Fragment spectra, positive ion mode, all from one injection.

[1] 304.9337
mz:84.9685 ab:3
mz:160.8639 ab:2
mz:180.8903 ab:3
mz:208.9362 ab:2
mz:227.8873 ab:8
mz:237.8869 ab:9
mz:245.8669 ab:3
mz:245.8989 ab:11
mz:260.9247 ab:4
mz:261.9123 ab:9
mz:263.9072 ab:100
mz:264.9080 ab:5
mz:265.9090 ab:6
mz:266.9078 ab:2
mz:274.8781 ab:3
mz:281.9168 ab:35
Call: Reads as inorganic or metal-containing ion. Confidence 0.80. Retention 9.9 min.

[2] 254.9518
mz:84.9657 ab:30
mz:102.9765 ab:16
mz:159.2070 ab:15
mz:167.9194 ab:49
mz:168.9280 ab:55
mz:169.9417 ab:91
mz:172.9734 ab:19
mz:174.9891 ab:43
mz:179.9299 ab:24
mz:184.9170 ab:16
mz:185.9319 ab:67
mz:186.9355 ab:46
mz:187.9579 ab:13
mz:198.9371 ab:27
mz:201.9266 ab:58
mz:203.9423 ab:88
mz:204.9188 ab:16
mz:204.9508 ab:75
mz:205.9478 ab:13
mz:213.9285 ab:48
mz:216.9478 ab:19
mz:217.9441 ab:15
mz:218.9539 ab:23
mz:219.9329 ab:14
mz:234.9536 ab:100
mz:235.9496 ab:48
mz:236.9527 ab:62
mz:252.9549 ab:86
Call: Reads as inorganic or metal-containing ion. This scan alone may not settle the call. Confidence 0.78. Retention 9.9 min.

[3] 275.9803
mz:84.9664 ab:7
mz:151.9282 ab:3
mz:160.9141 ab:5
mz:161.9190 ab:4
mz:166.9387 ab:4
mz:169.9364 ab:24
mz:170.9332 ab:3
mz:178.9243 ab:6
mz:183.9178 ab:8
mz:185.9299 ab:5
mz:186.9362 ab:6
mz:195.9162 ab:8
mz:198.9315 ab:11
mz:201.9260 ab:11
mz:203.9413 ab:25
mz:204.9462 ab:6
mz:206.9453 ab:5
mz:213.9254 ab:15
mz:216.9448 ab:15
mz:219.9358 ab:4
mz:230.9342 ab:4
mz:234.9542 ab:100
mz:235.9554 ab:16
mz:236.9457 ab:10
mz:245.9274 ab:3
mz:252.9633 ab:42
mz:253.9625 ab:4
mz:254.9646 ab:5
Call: Reads as inorganic or metal-containing ion. This scan alone may not settle the call. Confidence 0.78. Retention 9.9 min.

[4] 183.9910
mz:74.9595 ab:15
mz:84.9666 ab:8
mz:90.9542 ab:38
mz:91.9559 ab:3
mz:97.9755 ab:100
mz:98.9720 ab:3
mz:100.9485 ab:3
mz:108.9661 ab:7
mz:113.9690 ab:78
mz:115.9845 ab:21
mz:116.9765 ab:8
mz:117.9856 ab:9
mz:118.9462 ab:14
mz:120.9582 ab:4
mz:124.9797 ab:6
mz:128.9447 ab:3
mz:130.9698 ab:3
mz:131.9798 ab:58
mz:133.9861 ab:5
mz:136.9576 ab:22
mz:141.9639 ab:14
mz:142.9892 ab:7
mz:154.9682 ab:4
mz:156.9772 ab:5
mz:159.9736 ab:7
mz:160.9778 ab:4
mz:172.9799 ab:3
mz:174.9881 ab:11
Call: Reads as inorganic or metal-containing ion. Confidence 0.80. Retention 10.0 min.

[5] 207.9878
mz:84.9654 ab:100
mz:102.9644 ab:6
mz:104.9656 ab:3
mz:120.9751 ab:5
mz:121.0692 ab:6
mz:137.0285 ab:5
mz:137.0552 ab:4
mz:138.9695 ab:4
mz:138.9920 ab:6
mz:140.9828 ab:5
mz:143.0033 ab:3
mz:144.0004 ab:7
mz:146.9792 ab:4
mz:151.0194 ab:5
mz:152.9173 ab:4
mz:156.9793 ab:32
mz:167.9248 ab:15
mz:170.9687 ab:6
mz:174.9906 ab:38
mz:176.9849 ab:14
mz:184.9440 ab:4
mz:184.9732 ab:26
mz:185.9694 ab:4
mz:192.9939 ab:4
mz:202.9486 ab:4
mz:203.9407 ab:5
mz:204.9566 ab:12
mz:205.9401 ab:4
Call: Reads as inorganic or metal-containing ion. This scan alone may not settle the call. Confidence 0.78. Retention 9.9 min.

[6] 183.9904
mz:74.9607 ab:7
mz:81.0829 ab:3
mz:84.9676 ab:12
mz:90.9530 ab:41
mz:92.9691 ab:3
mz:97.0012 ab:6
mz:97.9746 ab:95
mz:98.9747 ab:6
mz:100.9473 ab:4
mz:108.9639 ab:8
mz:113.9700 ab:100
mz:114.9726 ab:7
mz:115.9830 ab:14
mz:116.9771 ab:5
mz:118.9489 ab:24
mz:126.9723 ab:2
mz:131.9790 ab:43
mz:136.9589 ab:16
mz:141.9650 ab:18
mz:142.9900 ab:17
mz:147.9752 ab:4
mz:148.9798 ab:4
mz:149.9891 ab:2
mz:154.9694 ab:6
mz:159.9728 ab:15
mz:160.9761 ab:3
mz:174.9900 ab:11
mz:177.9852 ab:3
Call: Reads as inorganic or metal-containing ion. Confidence 0.80. Retention 9.9 min.

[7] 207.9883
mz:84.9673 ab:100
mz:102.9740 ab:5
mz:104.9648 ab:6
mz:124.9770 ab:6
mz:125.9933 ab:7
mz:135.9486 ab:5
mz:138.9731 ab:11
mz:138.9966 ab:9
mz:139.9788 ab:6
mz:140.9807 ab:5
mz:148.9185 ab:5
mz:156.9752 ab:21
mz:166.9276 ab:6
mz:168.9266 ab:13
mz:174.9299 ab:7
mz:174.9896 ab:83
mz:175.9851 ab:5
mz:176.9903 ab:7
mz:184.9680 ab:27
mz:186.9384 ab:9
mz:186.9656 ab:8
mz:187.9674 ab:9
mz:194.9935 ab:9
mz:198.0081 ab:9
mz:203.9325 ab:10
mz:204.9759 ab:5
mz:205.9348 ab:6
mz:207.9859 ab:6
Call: Reads as inorganic or metal-containing ion. Confidence 0.80. Retention 9.9 min.

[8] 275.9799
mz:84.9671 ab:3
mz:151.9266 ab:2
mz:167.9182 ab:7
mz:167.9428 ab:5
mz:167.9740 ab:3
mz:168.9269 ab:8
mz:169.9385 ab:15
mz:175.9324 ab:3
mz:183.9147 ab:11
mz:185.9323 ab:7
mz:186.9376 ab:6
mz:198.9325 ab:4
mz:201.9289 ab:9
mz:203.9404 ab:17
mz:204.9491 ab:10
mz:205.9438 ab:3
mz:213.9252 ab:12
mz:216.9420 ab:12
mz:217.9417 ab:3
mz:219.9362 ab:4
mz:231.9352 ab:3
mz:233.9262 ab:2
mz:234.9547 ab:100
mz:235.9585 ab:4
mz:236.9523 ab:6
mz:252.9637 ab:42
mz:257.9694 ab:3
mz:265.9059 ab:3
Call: Reads as inorganic or metal-containing ion. This scan alone may not settle the call. Confidence 0.77. Retention 10.0 min.

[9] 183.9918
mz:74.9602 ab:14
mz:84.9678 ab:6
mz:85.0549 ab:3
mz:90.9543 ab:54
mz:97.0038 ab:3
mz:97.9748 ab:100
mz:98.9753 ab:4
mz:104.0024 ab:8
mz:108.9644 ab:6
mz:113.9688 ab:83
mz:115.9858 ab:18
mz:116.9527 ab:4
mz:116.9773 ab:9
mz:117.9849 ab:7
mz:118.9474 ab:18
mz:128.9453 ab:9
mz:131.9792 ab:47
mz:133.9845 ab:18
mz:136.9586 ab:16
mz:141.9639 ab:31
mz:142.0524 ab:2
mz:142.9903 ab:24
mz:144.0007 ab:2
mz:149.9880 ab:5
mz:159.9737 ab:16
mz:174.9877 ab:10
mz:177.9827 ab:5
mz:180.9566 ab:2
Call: Reads as inorganic or metal-containing ion. Confidence 0.80. Retention 10.0 min.

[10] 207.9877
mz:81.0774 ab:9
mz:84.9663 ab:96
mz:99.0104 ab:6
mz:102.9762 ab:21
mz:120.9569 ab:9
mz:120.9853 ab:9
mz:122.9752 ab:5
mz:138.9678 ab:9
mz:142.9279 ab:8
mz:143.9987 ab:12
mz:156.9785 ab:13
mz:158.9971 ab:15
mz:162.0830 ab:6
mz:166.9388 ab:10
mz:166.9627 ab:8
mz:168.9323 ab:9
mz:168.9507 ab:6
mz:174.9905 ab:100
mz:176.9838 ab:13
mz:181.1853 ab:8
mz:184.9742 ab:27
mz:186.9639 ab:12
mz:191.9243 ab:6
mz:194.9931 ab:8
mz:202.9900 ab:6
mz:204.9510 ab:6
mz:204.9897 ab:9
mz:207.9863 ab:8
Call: Reads as inorganic or metal-containing ion. Confidence 0.80. Retention 9.9 min.

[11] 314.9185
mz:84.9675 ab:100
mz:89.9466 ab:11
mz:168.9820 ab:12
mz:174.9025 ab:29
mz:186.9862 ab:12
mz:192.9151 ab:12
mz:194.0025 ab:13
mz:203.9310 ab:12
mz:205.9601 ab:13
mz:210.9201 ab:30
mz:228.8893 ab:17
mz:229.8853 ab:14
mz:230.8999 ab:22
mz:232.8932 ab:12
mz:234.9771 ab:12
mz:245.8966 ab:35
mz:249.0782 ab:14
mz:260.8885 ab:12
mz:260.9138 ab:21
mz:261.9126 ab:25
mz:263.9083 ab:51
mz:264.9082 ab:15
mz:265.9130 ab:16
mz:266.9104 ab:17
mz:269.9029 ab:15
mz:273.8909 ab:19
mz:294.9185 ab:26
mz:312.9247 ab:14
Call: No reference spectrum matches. No confident formula. Losses from the precursor: 3 H2O to 260.8885. Retention 9.9 min.

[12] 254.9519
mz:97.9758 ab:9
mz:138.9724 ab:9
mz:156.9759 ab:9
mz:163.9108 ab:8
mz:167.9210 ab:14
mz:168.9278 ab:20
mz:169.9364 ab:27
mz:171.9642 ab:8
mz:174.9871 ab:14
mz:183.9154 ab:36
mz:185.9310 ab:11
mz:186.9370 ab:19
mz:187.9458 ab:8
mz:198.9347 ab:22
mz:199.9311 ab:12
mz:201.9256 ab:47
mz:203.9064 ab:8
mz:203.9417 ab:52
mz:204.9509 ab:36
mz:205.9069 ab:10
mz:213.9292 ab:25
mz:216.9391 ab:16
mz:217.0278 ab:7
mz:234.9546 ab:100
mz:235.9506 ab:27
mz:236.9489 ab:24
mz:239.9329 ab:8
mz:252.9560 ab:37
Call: Reads as inorganic or metal-containing ion. This scan alone may not settle the call. Confidence 0.78. Retention 10.0 min.

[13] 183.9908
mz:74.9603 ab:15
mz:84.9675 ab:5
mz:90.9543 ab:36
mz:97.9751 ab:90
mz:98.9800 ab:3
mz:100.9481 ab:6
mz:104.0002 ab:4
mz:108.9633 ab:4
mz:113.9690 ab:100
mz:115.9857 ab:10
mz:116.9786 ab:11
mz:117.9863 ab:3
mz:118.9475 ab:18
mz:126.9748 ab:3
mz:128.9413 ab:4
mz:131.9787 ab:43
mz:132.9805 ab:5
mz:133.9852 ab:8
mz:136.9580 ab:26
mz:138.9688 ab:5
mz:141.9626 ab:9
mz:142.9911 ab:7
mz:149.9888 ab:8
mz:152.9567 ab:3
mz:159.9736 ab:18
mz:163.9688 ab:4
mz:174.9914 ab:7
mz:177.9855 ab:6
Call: Reads as inorganic or metal-containing ion. Confidence 0.80. Retention 9.9 min.

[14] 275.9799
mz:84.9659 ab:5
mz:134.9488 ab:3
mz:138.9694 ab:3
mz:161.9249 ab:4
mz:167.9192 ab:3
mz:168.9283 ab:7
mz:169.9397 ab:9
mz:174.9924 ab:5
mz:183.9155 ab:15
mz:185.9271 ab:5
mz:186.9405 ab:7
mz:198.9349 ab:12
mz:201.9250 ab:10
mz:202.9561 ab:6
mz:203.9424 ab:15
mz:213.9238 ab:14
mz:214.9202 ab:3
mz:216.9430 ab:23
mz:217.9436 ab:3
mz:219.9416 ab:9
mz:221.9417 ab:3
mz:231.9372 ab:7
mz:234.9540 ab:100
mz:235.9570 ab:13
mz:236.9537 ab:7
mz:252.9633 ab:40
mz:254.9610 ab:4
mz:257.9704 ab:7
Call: Reads as inorganic or metal-containing ion. Confidence 0.80. Retention 9.9 min.

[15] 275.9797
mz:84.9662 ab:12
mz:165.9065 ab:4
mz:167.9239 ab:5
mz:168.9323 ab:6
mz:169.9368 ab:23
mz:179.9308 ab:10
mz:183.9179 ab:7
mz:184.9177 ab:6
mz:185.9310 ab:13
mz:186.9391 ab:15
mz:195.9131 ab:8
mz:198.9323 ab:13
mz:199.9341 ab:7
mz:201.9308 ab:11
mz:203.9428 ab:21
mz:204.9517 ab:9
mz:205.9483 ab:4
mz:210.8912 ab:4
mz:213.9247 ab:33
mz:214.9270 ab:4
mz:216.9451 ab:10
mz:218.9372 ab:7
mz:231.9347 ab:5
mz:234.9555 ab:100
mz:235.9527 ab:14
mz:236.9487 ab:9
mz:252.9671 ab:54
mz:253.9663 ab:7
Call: Reads as inorganic or metal-containing ion. This scan alone may not settle the call. Confidence 0.78. Retention 9.9 min.

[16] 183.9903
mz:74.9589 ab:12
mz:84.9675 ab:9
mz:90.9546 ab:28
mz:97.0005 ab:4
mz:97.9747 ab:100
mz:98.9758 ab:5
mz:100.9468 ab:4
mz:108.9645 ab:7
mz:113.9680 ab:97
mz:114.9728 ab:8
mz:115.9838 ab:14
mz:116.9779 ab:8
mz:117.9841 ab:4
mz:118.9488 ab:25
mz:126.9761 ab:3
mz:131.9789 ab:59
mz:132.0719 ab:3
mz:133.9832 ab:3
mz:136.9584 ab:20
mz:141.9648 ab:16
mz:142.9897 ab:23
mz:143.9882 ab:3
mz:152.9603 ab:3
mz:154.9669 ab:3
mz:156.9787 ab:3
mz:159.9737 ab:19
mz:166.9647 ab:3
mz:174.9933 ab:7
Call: Reads as inorganic or metal-containing ion. Confidence 0.80. Retention 9.9 min.

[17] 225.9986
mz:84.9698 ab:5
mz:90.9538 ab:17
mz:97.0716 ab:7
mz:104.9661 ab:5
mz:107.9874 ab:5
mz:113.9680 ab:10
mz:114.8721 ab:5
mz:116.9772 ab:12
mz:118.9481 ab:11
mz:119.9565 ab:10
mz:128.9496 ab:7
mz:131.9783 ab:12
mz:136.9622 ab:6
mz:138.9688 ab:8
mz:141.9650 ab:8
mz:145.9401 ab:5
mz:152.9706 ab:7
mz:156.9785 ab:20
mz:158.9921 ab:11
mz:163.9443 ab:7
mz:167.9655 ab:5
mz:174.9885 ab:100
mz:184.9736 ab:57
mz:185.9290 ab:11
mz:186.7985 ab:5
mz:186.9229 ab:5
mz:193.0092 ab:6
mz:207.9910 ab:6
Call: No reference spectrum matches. Ranked ion formulas (unconfirmed): C9H8NO2S2+ (60% of fragment height). If right, neutral C9H7NO2S2, [M+H]+. If C9H8NO2S2+: fragments: 207.9910 C9H6NOS2+, 184.9736 C7H5O2S2+, 156.9785 C6H5OS2+, 119.9565 C2H2NOS2+. Retention 9.9 min.

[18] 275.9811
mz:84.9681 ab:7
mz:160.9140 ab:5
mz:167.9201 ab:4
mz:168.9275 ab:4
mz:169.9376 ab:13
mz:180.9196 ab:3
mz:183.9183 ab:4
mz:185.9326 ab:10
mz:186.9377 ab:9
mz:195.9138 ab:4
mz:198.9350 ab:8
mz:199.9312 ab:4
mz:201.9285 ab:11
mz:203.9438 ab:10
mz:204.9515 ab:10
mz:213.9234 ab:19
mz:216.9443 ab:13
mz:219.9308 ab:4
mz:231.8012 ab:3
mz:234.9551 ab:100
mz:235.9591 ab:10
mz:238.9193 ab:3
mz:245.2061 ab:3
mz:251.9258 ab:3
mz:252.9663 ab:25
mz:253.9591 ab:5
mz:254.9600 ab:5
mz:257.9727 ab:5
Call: Reads as inorganic or metal-containing ion. This scan alone may not settle the call. Confidence 0.78. Retention 9.9 min.

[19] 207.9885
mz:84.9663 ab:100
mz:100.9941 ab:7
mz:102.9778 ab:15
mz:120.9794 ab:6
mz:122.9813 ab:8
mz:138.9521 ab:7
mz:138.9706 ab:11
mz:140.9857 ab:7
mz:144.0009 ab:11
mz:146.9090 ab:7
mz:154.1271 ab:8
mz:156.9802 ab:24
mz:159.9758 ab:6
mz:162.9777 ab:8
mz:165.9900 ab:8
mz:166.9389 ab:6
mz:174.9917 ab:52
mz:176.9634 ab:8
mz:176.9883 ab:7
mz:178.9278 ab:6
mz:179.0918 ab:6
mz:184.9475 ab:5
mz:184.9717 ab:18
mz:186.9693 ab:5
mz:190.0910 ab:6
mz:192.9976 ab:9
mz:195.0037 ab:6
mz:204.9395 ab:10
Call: Reads as inorganic or metal-containing ion. This scan alone may not settle the call. Confidence 0.78. Retention 9.9 min.

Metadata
Sample origin: Mus musculus
Mass spectrometer: impact
Preparation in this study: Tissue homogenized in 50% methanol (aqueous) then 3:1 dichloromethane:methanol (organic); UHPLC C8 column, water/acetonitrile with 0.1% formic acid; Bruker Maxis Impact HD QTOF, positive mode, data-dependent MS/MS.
Extract: organic (dichloromethane:methanol 3:1)
Time: 8 weeks post-infection
Material: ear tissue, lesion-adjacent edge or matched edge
Treatment: uninfected control
Title: Leishmania major ear infection Apr 2017
Tags: cutaneous leishmaniasis, ear
Repository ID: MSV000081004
